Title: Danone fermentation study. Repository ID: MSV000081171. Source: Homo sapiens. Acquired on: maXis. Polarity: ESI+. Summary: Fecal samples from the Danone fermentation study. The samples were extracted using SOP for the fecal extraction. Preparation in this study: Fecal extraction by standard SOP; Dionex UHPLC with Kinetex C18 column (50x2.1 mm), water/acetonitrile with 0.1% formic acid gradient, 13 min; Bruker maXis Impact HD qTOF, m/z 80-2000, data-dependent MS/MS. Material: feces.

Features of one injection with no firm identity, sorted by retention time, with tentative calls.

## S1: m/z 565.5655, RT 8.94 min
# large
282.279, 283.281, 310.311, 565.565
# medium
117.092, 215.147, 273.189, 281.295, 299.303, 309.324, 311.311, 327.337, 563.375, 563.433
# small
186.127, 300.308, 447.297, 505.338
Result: [M+H]+ of C36H72N2O2; probably N-[2-(hexadecanoylamino)ethyl]octadecanamide, CCCCCCCCCCCCCCCCCC(=O)NCCNC(=O)CCCCCCCCCCCCCCC or a near isomer. Class: Fatty Acyls. A better scan would help confirm this.
Chance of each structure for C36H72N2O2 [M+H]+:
0.71 N-[2-(hexadecanoylamino)ethyl]octadecanamide, CCCCCCCCCCCCCCCCCC(=O)NCCNC(=O)CCCCCCCCCCCCCCC
0.29 not listed
Peaks:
281.295 C18H37N2+
282.279 C18H36NO+
299.303 C18H39N2O+
309.324 C20H41N2+
327.337 C20H43N2O+
565.565 C36H73N2O2+ precursor

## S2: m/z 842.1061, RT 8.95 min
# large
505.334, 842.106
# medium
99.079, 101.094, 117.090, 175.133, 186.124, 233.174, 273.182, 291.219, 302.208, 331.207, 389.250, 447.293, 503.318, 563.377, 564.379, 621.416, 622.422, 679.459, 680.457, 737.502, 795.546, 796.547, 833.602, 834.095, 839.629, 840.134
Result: Unassigned.

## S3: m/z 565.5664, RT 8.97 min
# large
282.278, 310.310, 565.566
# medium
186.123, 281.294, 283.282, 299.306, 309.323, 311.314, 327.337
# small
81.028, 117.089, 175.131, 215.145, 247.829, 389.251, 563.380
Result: [M+H]+ of C36H72N2O2; probably N-[2-(hexadecanoylamino)ethyl]octadecanamide, CCCCCCCCCCCCCCCCCC(=O)NCCNC(=O)CCCCCCCCCCCCCCC or a near isomer.
Chance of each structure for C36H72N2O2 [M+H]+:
0.72 N-[2-(hexadecanoylamino)ethyl]octadecanamide, CCCCCCCCCCCCCCCCCC(=O)NCCNC(=O)CCCCCCCCCCCCCCC
0.28 not listed
Peaks:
117.089 C6H13O2+
281.294 C18H37N2+
282.278 C18H36NO+
299.306 C18H39N2O+
309.323 C20H41N2+
310.310 C20H40NO+
327.337 C20H43N2O+
565.566 C36H73N2O2+ precursor

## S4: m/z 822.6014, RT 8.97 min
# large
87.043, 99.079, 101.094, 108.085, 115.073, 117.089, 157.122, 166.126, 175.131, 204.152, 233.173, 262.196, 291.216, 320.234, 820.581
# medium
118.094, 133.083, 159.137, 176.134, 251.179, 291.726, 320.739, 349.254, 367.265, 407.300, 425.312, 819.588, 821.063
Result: By mass alone: 157.122 C9H17O2+, 87.043 C4H7O2+.

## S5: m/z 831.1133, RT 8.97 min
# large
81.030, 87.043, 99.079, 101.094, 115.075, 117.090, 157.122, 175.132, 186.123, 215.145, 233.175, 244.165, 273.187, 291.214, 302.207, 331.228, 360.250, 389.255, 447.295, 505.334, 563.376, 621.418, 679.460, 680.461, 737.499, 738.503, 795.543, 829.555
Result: By mass alone: 115.075 C6H11O2+, 87.043 C4H7O2+.

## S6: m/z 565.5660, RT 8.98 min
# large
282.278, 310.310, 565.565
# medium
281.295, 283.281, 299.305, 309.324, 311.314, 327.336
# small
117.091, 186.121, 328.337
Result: [M+H]+ of C36H72N2O2; probably N-[2-(hexadecanoylamino)ethyl]octadecanamide, CCCCCCCCCCCCCCCCCC(=O)NCCNC(=O)CCCCCCCCCCCCCCC or a near isomer.
Chance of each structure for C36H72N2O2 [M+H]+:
0.72 N-[2-(hexadecanoylamino)ethyl]octadecanamide, CCCCCCCCCCCCCCCCCC(=O)NCCNC(=O)CCCCCCCCCCCCCCC
0.28 not listed
Peaks:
117.091 C6H13O2+
281.295 C18H37N2+
282.278 C18H36NO+
299.305 C18H39N2O+
309.324 C20H41N2+
310.310 C20H40NO+
327.336 C20H43N2O+
565.565 C36H73N2O2+ precursor

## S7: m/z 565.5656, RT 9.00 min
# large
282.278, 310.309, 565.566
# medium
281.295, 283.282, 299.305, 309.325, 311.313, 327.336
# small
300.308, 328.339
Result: [M+H]+ of C36H72N2O2; probably N-[2-(hexadecanoylamino)ethyl]octadecanamide, CCCCCCCCCCCCCCCCCC(=O)NCCNC(=O)CCCCCCCCCCCCCCC or a near isomer. Class: Fatty Acyls.
Chance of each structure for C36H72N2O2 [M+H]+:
0.72 N-[2-(hexadecanoylamino)ethyl]octadecanamide, CCCCCCCCCCCCCCCCCC(=O)NCCNC(=O)CCCCCCCCCCCCCCC
0.28 not listed
Peaks:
281.295 C18H37N2+
282.278 C18H36NO+
299.305 C18H39N2O+
309.325 C20H41N2+
310.309 C20H40NO+
327.336 C20H43N2O+
565.566 C36H73N2O2+ precursor

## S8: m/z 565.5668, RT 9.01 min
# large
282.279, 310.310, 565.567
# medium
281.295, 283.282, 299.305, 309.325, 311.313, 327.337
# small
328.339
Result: [M+H]+ of C36H72N2O2; probably N-[2-(hexadecanoylamino)ethyl]octadecanamide, CCCCCCCCCCCCCCCCCC(=O)NCCNC(=O)CCCCCCCCCCCCCCC or a near isomer. Class: Fatty Acyls.
Chance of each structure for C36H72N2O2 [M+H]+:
0.73 N-[2-(hexadecanoylamino)ethyl]octadecanamide, CCCCCCCCCCCCCCCCCC(=O)NCCNC(=O)CCCCCCCCCCCCCCC
0.27 not listed
Peaks:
281.295 C18H37N2+
282.279 C18H36NO+
299.305 C18H39N2O+
309.325 C20H41N2+
310.310 C20H40NO+
327.337 C20H43N2O+
565.567 C36H73N2O2+ precursor

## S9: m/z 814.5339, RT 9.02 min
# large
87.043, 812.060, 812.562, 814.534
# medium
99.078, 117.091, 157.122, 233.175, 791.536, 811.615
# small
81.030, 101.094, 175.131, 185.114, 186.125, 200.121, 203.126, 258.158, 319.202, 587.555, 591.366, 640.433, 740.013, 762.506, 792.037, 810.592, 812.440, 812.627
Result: By mass alone: 157.122 C9H17O2+, 87.043 C4H7O2+.

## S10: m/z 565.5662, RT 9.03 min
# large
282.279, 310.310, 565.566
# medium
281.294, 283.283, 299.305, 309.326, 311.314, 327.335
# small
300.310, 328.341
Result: [M+H]+ of C36H72N2O2; probably N-[2-(hexadecanoylamino)ethyl]octadecanamide, CCCCCCCCCCCCCCCCCC(=O)NCCNC(=O)CCCCCCCCCCCCCCC or a near isomer. Class: Fatty Acyls.
Chance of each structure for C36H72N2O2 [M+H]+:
0.73 N-[2-(hexadecanoylamino)ethyl]octadecanamide, CCCCCCCCCCCCCCCCCC(=O)NCCNC(=O)CCCCCCCCCCCCCCC
0.27 not listed
Peaks:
281.294 C18H37N2+
282.279 C18H36NO+
299.305 C18H39N2O+
309.326 C20H41N2+
310.310 C20H40NO+
327.335 C20H43N2O+
565.566 C36H73N2O2+ precursor

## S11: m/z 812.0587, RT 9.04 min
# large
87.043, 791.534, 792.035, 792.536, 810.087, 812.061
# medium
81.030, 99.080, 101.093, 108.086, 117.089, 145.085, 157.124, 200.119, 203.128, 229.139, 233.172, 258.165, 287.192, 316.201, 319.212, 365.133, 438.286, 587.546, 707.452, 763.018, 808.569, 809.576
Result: By mass alone: 145.085 C7H13O3+, 99.080 C6H11O+, 87.043 C4H7O2+.

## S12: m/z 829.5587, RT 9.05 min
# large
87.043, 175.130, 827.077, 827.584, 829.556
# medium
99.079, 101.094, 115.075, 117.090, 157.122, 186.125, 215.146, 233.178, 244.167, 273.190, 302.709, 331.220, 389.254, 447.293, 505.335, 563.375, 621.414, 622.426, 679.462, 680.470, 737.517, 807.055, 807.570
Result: By mass alone: 157.122 C9H17O2+, 115.075 C6H11O2+, 87.043 C4H7O2+.

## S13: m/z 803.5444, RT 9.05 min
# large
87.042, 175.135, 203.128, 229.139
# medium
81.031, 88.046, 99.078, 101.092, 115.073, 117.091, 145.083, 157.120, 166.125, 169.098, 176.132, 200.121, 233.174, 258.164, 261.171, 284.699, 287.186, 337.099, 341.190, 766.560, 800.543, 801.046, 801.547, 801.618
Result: Tentative composition C48H76NaO8+. A better scan would help confirm this.

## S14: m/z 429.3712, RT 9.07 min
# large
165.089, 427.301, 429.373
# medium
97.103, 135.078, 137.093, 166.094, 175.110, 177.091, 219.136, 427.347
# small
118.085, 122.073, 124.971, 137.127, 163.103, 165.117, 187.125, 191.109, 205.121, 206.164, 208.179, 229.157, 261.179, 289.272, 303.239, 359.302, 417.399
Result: Composition C29H49O2+; not identified further.

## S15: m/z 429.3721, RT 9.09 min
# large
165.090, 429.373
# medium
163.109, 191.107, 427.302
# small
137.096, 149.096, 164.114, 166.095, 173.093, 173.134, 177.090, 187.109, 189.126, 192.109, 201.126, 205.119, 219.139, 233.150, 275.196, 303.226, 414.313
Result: Composition C29H49O2+; not identified further. A better scan would help confirm this.
Peaks:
137.096 C9H13O+
149.096 C10H13O+
165.090 C10H13O2+
177.090 C11H13O2+
189.126 C13H17O+
201.126 C14H17O+
429.373 C29H49O2+ precursor

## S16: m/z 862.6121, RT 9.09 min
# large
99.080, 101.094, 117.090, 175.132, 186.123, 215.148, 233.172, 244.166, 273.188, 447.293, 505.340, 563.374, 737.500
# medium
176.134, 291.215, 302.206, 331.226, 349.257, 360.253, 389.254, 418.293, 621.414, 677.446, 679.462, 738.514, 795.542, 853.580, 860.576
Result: No annotation.

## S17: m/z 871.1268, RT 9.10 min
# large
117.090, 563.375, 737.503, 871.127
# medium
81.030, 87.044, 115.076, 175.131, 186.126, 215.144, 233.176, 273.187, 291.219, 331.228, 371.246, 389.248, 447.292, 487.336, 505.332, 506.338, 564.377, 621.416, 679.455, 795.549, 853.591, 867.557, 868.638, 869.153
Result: By mass alone: 115.076 C6H11O2+, 87.044 C4H7O2+.

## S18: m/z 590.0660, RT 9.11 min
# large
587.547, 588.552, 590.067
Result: Reads as inorganic or metal-containing ion.

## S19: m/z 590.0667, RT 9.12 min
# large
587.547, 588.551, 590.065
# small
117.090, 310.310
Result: Reads as inorganic or metal-containing ion.
